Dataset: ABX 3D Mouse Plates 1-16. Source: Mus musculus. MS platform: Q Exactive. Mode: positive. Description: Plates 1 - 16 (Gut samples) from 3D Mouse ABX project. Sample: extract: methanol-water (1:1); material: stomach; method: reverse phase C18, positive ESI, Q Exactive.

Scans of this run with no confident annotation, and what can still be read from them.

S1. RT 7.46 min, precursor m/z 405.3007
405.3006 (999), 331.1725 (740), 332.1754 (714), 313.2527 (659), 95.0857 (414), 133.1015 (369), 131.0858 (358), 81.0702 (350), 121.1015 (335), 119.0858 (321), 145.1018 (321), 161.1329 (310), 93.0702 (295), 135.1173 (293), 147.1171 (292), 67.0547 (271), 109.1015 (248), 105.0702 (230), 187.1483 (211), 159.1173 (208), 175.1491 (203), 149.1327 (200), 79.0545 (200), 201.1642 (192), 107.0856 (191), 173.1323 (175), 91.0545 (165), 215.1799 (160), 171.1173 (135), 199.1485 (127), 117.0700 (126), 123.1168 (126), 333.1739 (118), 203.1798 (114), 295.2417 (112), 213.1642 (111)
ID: Ion formula C25H41O4+; adduct and structure open. Likely class: Glycerolipids. Estimated probability 1.00.
Peak formulas, by exact mass: 67.0547 C5H7+; 79.0545 C6H7+; 81.0702 C6H9+; 91.0545 C7H7+; 93.0702 C7H9+; 95.0857 C7H11+; 105.0702 C8H9+; 107.0856 C8H11+; 109.1015 C8H13+; 117.0700 C9H9+; 119.0858 C9H11+; 121.1015 C9H13+; 123.1168 C9H15+; 131.0858 C10H11+; 133.1015 C10H13+; 135.1173 C10H15+; 145.1018 C11H13+; 147.1171 C11H15+; 149.1327 C11H17+; 159.1173 C12H15+; 161.1329 C12H17+; 171.1173 C13H15+; 173.1323 C13H17+; 175.1491 C13H19+; 187.1483 C14H19+; 199.1485 C15H19+; 201.1642 C15H21+; 203.1798 C15H23+; 213.1642 C16H21+ (C9H20O4 lost); 215.1799 C16H23+ (C9H18O4 lost); 295.2417 C22H31+ (C3H10O4 lost); 313.2527 C22H33O+ (C3H8O3 lost); 405.3006 precursor

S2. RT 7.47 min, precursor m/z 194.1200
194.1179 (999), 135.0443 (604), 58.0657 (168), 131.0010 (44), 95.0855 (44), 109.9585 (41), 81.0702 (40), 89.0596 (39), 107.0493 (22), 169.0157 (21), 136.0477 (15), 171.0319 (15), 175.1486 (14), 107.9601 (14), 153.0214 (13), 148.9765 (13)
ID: C11H16NO2+; most likely C11H15NO2 as [M+H]+. No structure assigned. Estimated probability 0.84.
Possible structures for C11H15NO2 [M+H]+ (probability): 0.34 Butyl 4-aminobenzoate, CCCCOC(=O)c1ccc(N)cc1; 0.04 pentyl pyridine-4-carboxylate, CCCCCOC(=O)c1ccncc1; 0.62 not listed
Peak formulas, by exact mass: 58.0657 C3H8N+ (C8H8O2 lost); 81.0702 C6H9+ (C5H7NO2 lost); 95.0855 C7H11+ (C4H5NO2 lost); 135.0443 C8H7O2+ (C3H9N lost); 194.1179 precursor

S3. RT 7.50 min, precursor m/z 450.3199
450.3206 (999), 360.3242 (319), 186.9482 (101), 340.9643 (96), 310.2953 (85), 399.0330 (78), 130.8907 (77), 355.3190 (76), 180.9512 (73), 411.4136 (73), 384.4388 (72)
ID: Best ion formula, uncertain: C24H45NNaO5+. A better scan would help confirm this.

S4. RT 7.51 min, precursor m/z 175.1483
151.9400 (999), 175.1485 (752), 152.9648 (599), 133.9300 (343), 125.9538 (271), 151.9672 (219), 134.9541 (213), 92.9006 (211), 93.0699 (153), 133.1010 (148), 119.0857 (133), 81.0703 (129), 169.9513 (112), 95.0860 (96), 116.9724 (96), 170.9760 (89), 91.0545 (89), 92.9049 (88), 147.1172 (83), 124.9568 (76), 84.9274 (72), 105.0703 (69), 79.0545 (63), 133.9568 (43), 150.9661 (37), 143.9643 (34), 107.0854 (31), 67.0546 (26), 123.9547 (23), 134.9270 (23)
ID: Best ion formula, uncertain: C13H19+. Some main peaks are unassigned, so the spectrum may be mixed.

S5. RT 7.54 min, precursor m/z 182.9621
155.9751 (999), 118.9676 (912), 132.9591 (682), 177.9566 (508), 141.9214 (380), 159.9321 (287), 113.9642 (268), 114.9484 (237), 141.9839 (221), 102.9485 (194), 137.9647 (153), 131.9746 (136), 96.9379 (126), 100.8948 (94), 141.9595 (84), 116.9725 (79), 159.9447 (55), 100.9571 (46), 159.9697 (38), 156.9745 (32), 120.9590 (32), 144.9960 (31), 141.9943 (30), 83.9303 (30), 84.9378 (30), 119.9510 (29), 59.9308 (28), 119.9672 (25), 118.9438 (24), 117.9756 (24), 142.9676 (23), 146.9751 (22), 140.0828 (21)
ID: Likely inorganic or metal-containing ion. Estimated probability 0.80.

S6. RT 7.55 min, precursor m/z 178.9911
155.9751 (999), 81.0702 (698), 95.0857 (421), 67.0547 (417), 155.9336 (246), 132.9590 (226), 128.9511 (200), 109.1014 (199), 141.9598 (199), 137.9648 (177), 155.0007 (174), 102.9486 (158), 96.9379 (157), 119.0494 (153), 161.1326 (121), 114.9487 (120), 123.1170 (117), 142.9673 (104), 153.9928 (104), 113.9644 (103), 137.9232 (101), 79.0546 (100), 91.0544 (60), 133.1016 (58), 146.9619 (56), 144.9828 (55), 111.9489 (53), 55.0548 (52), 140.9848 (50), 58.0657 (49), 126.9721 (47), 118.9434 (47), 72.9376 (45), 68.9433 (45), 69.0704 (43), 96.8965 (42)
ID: Likely inorganic or metal-containing ion. Estimated probability 0.80.

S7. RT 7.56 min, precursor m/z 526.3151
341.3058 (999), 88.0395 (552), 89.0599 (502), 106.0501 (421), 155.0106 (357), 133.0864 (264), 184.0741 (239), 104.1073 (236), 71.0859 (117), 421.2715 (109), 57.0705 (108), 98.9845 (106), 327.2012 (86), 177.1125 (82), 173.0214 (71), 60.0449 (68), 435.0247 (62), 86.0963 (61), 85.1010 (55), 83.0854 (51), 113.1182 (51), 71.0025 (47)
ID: A weak lead: LPS 18:0, C24H48NO9P, [M+H]+. Estimated probability 0.90.
Peak formulas, by exact mass: 57.0705 C4H9+; 60.0449 C2H6NO+; 71.0859 C5H11+; 83.0854 C6H11+; 85.1010 C6H13+; 86.0963 C5H12N+; 88.0395 C3H6NO2+; 89.0599 C4H9O2+; 98.9845 H4O4P+; 104.1073 C5H14NO+; 106.0501 C3H8NO3+; 133.0864 C6H13O3+; 155.0106 C3H8O5P+; 173.0214 C3H10O6P+; 177.1125 C8H17O4+; 184.0741 C5H15NO4P+; 341.3058 C21H41O3+ (C3H8NO6P lost); 421.2715 C21H42O6P+ (C3H7NO3 lost)

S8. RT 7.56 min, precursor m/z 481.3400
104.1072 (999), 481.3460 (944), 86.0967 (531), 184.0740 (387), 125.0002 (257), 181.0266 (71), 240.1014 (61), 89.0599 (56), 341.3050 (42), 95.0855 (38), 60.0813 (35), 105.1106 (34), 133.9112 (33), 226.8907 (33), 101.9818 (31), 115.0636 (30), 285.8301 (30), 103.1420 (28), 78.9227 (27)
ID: Fragments with one fitting formula: 104.1072 C5H14NO+, 89.0599 C4H9O2+, 86.0967 C5H12N+. Commonly read as 104.1072 (choline), though other structures fit. No formula scored well. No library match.

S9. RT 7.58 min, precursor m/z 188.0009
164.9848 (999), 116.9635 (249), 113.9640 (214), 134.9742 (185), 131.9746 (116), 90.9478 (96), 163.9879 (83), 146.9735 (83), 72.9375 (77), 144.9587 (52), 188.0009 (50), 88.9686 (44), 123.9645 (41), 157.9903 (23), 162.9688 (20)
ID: Likely inorganic or metal-containing ion. Estimated probability 0.80.

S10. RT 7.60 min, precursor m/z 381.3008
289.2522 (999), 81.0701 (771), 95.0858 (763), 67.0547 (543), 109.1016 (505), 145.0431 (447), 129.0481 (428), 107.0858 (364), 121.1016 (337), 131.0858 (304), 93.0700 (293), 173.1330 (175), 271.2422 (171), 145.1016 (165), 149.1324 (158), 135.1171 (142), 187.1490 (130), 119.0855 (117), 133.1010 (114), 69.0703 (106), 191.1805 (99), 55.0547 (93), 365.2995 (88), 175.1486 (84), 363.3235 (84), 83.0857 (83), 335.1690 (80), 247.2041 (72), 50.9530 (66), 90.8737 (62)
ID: C23H41O4+; most likely C23H40O4 as [M+H]+. No structure assigned. Estimated probability 0.81.
Peak formulas, by exact mass: 55.0547 C4H7+; 67.0547 C5H7+; 69.0703 C5H9+; 81.0701 C6H9+; 83.0857 C6H11+; 93.0700 C7H9+; 95.0858 C7H11+; 107.0858 C8H11+; 109.1016 C8H13+; 119.0855 C9H11+; 121.1016 C9H13+; 131.0858 C10H11+; 133.1010 C10H13+; 135.1171 C10H15+; 145.1016 C11H13+; 149.1324 C11H17+; 173.1330 C13H17+; 175.1486 C13H19+; 187.1490 C14H19+ (C9H22O4 lost); 191.1805 C14H23+ (C9H18O4 lost); 271.2422 C20H31+ (C3H10O4 lost); 289.2522 C20H33O+ (C3H8O3 lost)

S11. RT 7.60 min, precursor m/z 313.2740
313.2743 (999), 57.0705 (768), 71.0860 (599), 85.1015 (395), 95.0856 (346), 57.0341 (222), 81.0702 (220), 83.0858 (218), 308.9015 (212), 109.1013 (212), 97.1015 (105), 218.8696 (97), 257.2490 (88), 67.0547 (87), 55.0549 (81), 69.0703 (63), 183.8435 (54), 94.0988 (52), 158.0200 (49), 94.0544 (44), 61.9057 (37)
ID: Probably MG 16:0, C19H38O4, as [M+H-H2O]+. Estimated probability 0.83.
Peak formulas, by exact mass: 55.0549 C4H7+; 57.0341 C3H5O+; 57.0705 C4H9+; 67.0547 C5H7+; 69.0703 C5H9+; 71.0860 C5H11+; 81.0702 C6H9+; 83.0858 C6H11+; 85.1015 C6H13+; 95.0856 C7H11+; 97.1015 C7H13+; 109.1013 C8H13+; 257.2490 C16H33O2+ (C3H4O lost); 313.2743 precursor

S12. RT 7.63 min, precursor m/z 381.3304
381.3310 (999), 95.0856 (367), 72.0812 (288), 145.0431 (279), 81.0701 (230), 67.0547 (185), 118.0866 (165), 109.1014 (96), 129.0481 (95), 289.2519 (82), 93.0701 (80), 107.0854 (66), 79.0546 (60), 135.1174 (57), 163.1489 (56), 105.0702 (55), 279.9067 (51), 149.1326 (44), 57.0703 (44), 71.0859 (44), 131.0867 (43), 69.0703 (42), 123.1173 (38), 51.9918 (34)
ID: Fragments with one fitting formula: 163.1489 C12H19+, 149.1326 C11H17+, 135.1174 C10H15+, 123.1173 C9H15+, 118.0866 C5H12NO2+, 109.1014 C8H13+, 107.0854 C8H11+, 105.0702 C8H9+, 95.0856 C7H11+, 93.0701 C7H9+, 81.0701 C6H9+, 79.0546 C6H7+, 72.0812 C4H10N+, 71.0859 C5H11+, 69.0703 C5H9+, 67.0547 C5H7+, 57.0703 C4H9+. No formula scored well. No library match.

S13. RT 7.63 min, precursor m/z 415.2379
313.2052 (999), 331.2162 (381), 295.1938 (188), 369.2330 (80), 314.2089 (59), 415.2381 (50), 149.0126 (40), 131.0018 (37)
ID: Ranked ion formulas (unconfirmed): C19H35N4O4S+ 0.22. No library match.

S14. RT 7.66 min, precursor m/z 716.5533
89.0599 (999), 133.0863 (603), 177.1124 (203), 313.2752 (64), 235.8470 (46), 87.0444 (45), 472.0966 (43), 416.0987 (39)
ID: C36H78NO12+; most likely C36H74O12 as [M+NH4]+. No structure assigned. Likely class: Organooxygen compounds. Estimated probability 0.75.
Possible structures for C36H74O12 [M+NH4]+ (probability): 0.46 CCCCCCCCCCCCCCOCCOCCOCCOCCOCCOCCOCCOCCOCCOCCOCCO; 0.54 not listed
Peak formulas, by exact mass: 87.0444 C4H7O2+; 89.0599 C4H9O2+; 133.0863 C6H13O3+; 177.1124 C8H17O4+; 313.2752 C19H37O3+

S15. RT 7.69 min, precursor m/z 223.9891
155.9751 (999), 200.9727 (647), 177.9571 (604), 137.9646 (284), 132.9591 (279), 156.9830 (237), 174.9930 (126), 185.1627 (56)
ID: Likely inorganic or metal-containing ion. Estimated probability 0.80.

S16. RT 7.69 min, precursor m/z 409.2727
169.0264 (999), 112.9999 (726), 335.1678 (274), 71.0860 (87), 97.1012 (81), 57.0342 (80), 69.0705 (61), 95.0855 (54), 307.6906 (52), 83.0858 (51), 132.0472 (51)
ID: C20H42O6P+; most likely C20H41O6P as [M+H]+. No structure assigned. A better scan would help confirm this. Estimated probability 0.80.
Possible structures for C20H41O6P [M+H]+ (probability): 0.14 CCCCCCCCCCCCCCCC1OCC(COP(=O)(O)OC)O1 (in silico); 0.86 not listed
Peak formulas, by exact mass: 57.0342 C3H5O+; 69.0705 C5H9+; 71.0860 C5H11+; 83.0858 C6H11+; 95.0855 C7H11+; 97.1012 C7H13+; 112.9999 CH6O4P+; 169.0264 C4H10O5P+
